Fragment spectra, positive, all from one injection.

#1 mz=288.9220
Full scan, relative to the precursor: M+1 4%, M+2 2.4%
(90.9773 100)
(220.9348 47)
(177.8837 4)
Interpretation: Likely inorganic or metal-containing ion. Retention time: 1420 s. CE 25.

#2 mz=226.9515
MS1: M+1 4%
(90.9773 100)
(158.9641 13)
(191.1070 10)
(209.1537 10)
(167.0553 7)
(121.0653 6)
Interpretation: Likely salt cluster ion: C3HO4F3Na3+. Retention time: 1420 s. CE 25.

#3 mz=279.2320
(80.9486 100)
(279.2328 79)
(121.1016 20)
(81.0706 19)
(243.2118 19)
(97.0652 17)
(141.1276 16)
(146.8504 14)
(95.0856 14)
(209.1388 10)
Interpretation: Tentative composition C18H31O2+. The spectrum may be mixed. Retention time: 1420 s. CE 25.

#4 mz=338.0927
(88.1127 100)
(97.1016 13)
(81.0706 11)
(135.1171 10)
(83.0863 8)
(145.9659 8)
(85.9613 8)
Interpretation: By mass alone: 135.1171 C10H15+, 97.1016 C7H13+, 88.1127 C5H14N+, 83.0863 C6H11+, 81.0706 C6H9+. No confident formula. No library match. The spectrum may be mixed. Retention time: 1421 s. CE 25.

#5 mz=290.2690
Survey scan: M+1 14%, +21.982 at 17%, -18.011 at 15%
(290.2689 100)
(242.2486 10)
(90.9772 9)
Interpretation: Tentative composition C16H36NO3+. This scan alone may not settle the call. Retention time: 1421 s. CE 25.
Peaks:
290.2689: C16H36NO3+ precursor
242.2486: C15H32NO+

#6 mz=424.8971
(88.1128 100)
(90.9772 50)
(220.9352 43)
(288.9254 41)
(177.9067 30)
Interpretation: Likely inorganic or metal-containing ion. The spectrum may be mixed. Retention time: 1421 s. CE 25.

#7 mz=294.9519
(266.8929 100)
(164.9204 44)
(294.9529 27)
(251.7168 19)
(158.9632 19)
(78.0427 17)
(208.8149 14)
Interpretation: Likely inorganic or metal-containing ion. The spectrum may be mixed. Retention time: 1421 s. CE 25.

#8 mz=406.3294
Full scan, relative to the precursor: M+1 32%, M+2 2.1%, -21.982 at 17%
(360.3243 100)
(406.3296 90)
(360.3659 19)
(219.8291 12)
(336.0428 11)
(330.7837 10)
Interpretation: Tentative composition C23H45NNaO3+. This scan alone may not settle the call. Retention time: 1422 s. CE 25.
Possible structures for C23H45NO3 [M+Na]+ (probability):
Serinolamide A, CCCCCCCCCCCCCC=CCCC(=O)N(C)C(CO)COC, p=0.21
11-(dodecanoylamino)undecanoic acid, CCCCCCCCCCCC(=O)NCCCCCCCCCCC(=O)O, p=0.03
not listed, p=0.76
Peaks:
406.3296: C23H45NNaO3+ precursor
360.3243: C22H43NNaO+

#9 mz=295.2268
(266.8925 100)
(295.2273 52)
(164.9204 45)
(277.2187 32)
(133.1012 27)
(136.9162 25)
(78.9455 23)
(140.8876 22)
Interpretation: Tentative composition C18H31O3+. This scan alone may not settle the call. Much of the strong signal is not assigned to this ion. The spectrum may be mixed. Retention time: 1423 s. CE 25.

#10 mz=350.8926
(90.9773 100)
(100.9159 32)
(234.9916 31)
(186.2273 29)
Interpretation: Likely inorganic or metal-containing ion. This scan alone may not settle the call. Retention time: 1423 s. CE 25.

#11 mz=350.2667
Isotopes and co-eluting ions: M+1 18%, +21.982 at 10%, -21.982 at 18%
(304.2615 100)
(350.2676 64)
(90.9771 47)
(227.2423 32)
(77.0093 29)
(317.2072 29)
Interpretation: Tentative composition C19H37NNaO3+. Retention time: 1423 s. CE 25.

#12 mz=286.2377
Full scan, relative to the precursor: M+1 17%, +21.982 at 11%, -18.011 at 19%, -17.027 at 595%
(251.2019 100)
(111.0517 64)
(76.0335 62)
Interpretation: Tentative composition C16H32NO3+. Retention time: 1423 s. CE 25.

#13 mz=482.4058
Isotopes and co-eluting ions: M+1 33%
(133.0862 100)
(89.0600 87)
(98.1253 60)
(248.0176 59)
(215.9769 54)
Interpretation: C25H56NO7+; most likely C25H52O7 as [M+NH4]+. No structure assigned. Class: Organooxygen compounds. This scan alone may not settle the call. Retention time: 1424 s. CE 25.
Possible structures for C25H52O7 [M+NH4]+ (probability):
CCCCCCCCCCCCCOCCOCCOCCOCCOCCOCCO, p=0.23
CCCCCCCCCCCC(C)OCCOCCOCCOCCOCCOCCO (in silico), p=0.05
not listed, p=0.72

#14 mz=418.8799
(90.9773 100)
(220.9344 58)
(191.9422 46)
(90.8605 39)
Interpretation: Likely inorganic or metal-containing ion. Retention time: 1424 s. CE 25.

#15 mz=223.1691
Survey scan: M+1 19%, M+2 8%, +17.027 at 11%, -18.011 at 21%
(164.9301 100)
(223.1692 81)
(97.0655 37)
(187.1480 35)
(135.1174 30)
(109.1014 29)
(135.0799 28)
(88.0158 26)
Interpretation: Composition C14H23O2+; not identified further. This scan alone may not settle the call. Retention time: 1425 s. CE 25.

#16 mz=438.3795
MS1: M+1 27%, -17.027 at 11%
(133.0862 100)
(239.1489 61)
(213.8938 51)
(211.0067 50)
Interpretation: Composition C23H52NO6+; not identified further. This scan alone may not settle the call. Retention time: 1425 s. CE 25.

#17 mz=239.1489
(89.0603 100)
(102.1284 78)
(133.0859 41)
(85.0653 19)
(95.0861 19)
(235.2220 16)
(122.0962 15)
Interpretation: Tentatively pentaethylene glycol, OCCOCCOCCOCCOCCO (C10H22O6, [M+H]+). The spectrum may be mixed. Retention time: 1426 s. CE 25.
Possible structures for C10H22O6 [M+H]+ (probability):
pentaethylene glycol, OCCOCCOCCOCCOCCO, p=0.51
not listed, p=0.49
Peaks:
133.0859: C6H13O3+
95.0861: C7H11+
89.0603: C4H9O2+
85.0653: C5H9O+

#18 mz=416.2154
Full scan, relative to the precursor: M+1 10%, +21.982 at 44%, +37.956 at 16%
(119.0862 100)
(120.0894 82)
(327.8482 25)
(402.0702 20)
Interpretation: Tentative composition C24H31O6+. The selected precursor is its M+1 isotope peak. Retention time: 1426 s. CE 25.

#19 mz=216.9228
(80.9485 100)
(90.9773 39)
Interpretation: Likely salt cluster ion: C2H2O4ClNa4+. The spectrum may be mixed. Retention time: 1426 s. CE 25.

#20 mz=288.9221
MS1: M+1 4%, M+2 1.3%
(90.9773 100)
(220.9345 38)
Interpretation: Likely inorganic or metal-containing ion. Retention time: 1427 s. CE 25.

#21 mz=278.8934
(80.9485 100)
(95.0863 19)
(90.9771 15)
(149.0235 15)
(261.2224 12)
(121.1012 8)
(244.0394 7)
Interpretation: Likely inorganic or metal-containing ion. This scan alone may not settle the call. The spectrum may be mixed. Retention time: 1428 s. CE 25.

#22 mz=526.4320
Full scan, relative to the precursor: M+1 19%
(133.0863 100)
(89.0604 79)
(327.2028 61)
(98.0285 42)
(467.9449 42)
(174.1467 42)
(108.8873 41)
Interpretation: C27H60NO8+; most likely C27H56O8 as [M+NH4]+. No structure assigned. Class: Organooxygen compounds. Retention time: 1428 s. CE 25.
Possible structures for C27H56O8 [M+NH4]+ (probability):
CCCCCCCCCCCCCOCCOCCOCCOCCOCCOCCOCCO, p=0.18
CC(C)CCCCCCCCCCOCCOCCOCCOCCOCCOCCOCCO, p=0.04
CCCCCCCCCCCC(C)OCCOCCOCCOCCOCCOCCOCCO (in silico), p=0.03
not listed, p=0.75
Peaks:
327.2028: C14H31O8+

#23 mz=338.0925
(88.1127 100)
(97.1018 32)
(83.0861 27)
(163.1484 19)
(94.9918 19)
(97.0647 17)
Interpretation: By mass alone: 97.1018 C7H13+, 88.1127 C5H14N+, 83.0861 C6H11+. No confident formula. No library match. The spectrum may be mixed. Retention time: 1429 s. CE 25.

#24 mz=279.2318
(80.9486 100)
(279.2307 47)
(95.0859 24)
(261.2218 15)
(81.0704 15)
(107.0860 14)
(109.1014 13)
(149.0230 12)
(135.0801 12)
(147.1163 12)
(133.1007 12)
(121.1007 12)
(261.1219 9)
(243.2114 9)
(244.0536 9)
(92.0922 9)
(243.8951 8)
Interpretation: Composition C18H31O2+; not identified further. This scan alone may not settle the call. The spectrum may be mixed. Retention time: 1429 s. CE 25.

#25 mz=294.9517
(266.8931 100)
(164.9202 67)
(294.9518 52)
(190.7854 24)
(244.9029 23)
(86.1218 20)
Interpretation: Likely inorganic or metal-containing ion. The spectrum may be mixed. Retention time: 1430 s. CE 25.

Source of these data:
Source: Homo sapiens
Acquired on: Thermo Q Exactive Orbitrap
This injection: a blank or control run
Sample metadata: medium: DMEM with 10% fetal bovine serum; genotype: control shRNA (shNC); extract: methanol-chloroform lipid extraction; strain: RCC4; method: positive ion mode; material: renal cancer cells
Dataset: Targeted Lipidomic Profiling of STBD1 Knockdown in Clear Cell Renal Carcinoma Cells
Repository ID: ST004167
